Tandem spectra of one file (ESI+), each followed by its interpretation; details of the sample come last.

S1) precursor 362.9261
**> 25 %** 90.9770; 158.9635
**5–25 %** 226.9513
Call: Likely salt cluster ion: C5H5O10Na6+. Observed at 747 s.

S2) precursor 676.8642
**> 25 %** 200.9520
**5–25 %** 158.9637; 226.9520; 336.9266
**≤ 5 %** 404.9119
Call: Reads as inorganic or metal-containing ion. Observed at 750 s.

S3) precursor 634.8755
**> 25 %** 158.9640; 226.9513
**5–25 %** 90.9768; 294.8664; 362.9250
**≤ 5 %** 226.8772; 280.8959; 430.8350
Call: Reads as inorganic or metal-containing ion. Observed at 750 s.

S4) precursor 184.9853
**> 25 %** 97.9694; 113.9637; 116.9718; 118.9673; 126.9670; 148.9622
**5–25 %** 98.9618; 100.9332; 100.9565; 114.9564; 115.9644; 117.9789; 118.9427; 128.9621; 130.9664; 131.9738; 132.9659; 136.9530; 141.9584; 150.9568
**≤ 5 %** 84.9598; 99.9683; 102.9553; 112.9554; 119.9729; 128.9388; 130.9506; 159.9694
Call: Reads as inorganic or metal-containing ion. Observed at 766 s.

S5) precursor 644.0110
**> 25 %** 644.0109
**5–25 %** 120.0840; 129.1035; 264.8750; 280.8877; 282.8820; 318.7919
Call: Reads as inorganic or metal-containing ion. Observed at 767 s.

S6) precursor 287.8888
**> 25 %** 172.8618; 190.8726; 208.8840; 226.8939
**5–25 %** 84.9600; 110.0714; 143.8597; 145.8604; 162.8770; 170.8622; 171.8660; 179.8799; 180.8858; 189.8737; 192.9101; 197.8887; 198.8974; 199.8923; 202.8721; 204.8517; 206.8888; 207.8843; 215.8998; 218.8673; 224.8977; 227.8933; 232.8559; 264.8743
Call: Reads as inorganic or metal-containing ion. Observed at 770 s.

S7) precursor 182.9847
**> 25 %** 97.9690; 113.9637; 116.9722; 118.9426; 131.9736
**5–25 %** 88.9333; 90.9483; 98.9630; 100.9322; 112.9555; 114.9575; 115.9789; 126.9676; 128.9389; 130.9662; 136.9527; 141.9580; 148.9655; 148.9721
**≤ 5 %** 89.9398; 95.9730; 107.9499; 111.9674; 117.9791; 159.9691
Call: Reads as inorganic or metal-containing ion. Observed at 779 s.

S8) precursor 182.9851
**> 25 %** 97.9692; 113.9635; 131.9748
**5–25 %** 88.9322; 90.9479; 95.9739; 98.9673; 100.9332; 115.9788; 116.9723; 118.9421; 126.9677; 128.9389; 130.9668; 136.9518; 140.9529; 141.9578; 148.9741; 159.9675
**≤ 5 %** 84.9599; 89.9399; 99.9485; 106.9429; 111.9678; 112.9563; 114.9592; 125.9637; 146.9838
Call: Reads as inorganic or metal-containing ion. Observed at 828 s.

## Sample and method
MS platform: maXis
Study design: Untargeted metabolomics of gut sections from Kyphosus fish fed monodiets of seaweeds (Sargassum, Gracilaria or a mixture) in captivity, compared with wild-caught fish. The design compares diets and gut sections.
Run type: blank
Title: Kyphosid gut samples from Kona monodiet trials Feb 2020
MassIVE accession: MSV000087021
